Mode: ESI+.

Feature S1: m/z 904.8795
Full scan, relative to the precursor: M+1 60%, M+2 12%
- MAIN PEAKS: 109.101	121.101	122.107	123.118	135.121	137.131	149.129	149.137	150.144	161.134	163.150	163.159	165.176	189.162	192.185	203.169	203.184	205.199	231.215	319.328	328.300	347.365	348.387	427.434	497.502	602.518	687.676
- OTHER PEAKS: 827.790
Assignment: By mass alone: 123.118 C9H15+. tR 11.0 min. Collision energy 20.

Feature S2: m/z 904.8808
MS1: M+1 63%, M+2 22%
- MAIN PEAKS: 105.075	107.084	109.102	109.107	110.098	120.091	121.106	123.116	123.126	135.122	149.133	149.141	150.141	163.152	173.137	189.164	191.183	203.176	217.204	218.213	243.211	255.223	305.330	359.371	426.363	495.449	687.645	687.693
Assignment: By mass alone: 149.141 C5H17N4O+, 149.133 C11H17+, 110.098 C7H12N+, 109.102 C8H13+. tR 11.0 min. Collision energy 20.

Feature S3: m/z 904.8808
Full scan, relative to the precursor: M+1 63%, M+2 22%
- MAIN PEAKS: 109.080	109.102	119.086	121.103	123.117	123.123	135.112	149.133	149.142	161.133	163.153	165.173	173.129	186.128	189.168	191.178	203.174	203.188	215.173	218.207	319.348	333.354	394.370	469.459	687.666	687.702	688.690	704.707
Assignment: By mass alone: 149.133 C11H17+, 109.102 C8H13+. tR 11.0 min. Collision energy 20.

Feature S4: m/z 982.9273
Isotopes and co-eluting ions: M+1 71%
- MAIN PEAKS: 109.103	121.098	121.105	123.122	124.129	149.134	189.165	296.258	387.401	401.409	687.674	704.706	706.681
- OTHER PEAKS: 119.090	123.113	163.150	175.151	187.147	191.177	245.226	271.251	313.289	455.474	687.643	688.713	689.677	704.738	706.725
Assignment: By mass alone: 163.150 C12H19+, 149.134 C11H17+. tR 11.2 min. Collision energy 20.

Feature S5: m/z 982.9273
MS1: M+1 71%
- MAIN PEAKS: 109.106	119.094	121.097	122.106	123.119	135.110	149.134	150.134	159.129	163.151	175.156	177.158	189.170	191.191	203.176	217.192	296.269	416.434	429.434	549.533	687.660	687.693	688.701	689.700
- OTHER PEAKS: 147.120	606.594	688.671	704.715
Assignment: By mass alone: 149.134 C11H17+. tR 11.2 min. Collision energy 20.

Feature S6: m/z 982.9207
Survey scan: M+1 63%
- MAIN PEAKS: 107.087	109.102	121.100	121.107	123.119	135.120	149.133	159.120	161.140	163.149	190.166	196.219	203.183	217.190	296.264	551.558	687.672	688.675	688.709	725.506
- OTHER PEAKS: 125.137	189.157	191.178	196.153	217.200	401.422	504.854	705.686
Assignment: By mass alone: 163.149 C12H19+, 161.140 C6H17N4O+, 109.102 C8H13+, 107.087 C8H11+. tR 11.2 min. Collision energy 20.

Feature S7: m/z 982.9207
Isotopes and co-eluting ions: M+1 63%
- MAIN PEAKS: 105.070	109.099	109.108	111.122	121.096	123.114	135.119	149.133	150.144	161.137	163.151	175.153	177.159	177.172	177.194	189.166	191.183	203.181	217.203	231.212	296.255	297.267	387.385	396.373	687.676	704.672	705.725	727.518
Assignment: By mass alone: 149.133 C11H17+, 135.119 C10H15+, 105.070 C8H9+. tR 11.2 min. Collision energy 20.

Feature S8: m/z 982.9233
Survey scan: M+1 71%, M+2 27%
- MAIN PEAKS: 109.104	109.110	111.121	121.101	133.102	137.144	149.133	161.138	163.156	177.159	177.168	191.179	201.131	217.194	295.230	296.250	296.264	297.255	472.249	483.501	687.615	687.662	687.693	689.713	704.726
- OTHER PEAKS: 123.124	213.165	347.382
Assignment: By mass alone: 163.156 C6H19N4O+, 149.133 C11H17+. tR 11.2 min. Collision energy 20.

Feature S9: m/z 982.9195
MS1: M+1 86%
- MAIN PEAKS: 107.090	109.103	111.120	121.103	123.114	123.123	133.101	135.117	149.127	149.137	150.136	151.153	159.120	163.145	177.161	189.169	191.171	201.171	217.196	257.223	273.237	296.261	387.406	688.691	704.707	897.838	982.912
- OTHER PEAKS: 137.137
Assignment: By mass alone: 135.117 C10H15+. tR 11.2 min. Collision energy 20.

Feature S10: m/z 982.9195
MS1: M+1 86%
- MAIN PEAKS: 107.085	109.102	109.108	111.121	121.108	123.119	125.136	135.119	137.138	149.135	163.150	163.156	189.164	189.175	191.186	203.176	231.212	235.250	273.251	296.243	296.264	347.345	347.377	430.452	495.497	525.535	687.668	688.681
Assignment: By mass alone: 163.156 C6H19N4O+, 163.150 C12H19+, 109.102 C8H13+. tR 11.2 min. Collision energy 20.

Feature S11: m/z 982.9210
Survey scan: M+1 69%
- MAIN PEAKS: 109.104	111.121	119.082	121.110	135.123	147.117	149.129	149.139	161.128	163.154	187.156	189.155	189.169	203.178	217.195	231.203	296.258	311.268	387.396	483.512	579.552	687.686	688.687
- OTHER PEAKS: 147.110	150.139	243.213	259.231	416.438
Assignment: By mass alone: 163.154 C6H19N4O+, 149.139 C5H17N4O+, 147.117 C11H15+. tR 11.2 min. Collision energy 20.

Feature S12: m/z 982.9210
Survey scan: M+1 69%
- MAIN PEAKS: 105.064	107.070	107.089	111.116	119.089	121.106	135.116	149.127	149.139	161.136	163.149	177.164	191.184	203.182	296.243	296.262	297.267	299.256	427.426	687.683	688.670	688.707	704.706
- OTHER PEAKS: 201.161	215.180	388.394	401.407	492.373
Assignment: By mass alone: 163.149 C12H19+, 149.139 C5H17N4O+, 111.116 C8H15+, 107.070 C4H11O3+, 105.064 C3H9N2O2+. tR 11.2 min. Collision energy 20.

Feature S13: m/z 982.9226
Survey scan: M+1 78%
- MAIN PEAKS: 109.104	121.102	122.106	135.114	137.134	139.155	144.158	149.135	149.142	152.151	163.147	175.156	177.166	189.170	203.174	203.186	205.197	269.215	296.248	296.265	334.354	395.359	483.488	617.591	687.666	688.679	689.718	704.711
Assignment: By mass alone: 137.134 C10H17+. tR 11.2 min. Collision energy 20.

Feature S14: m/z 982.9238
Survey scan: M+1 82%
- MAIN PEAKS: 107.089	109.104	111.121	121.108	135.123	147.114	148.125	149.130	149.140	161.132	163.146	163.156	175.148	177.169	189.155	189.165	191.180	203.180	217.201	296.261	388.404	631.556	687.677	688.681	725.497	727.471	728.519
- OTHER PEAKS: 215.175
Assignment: By mass alone: 163.156 C6H19N4O+, 149.140 C5H17N4O+. tR 11.2 min. Collision energy 20.

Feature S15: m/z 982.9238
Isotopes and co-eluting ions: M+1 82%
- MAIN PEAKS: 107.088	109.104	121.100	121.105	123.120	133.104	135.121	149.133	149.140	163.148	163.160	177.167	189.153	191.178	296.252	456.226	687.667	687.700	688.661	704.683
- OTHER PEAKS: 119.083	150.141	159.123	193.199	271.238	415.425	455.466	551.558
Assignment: By mass alone: 149.140 C5H17N4O+, 149.133 C11H17+. tR 11.2 min. Collision energy 20.

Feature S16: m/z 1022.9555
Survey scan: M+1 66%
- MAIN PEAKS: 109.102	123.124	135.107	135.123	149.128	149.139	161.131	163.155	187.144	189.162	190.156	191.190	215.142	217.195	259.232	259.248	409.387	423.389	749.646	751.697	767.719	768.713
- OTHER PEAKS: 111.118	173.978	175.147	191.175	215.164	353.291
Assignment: Best ion formula, uncertain: C71H124NO2+. A better scan would help confirm this. Much of the strong signal is not assigned to this ion. tR 11.7 min. Collision energy 20.

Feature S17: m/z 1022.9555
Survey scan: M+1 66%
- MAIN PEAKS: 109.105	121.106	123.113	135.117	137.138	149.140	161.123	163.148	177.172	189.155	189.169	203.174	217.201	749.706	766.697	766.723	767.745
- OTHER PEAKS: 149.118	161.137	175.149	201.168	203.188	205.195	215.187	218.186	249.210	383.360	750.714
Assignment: Best ion formula, uncertain: C71H124NO2+. A better scan would help confirm this. Much of the strong signal is not assigned to this ion. tR 11.7 min. Collision energy 20.

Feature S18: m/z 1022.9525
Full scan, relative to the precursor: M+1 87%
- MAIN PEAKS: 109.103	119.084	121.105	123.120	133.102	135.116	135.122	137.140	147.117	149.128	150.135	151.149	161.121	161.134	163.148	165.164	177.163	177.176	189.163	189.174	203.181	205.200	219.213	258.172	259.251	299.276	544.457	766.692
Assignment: Best ion formula, uncertain: C71H124NO2+. A better scan would help confirm this. Much of the strong signal is not assigned to this ion. tR 11.7 min. Collision energy 20.

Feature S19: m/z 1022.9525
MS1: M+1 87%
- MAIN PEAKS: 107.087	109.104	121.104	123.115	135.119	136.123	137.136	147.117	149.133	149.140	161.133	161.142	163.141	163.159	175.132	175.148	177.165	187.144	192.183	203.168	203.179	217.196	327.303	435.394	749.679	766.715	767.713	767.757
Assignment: Best ion formula, uncertain: C71H124NO2+. A better scan would help confirm this. Confidence 0.77. tR 11.7 min. Collision energy 20.
Peak formulas, by exact mass: 107.087 = C8H11+; 147.117 = C11H15+; 149.133 = C11H17+; 161.133 = C12H17+; 175.148 = C13H19+; 177.165 = C13H21+; 203.179 = C15H23+; 217.196 = C16H25+; 327.303 = C24H39+; 435.394 = C32H51+; 766.715 = C55H92N+; 767.713 = C55H91O+; 767.757 = C53H99O2+

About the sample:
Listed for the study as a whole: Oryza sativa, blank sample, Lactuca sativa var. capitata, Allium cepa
Acquired on: Waters Xevo G2 Q-Tof
Sample: cultivar: Ebisu; tissue: leaf, stem; growth med: soil (promix and vermiculite); organism: Cucurbita maxima
Data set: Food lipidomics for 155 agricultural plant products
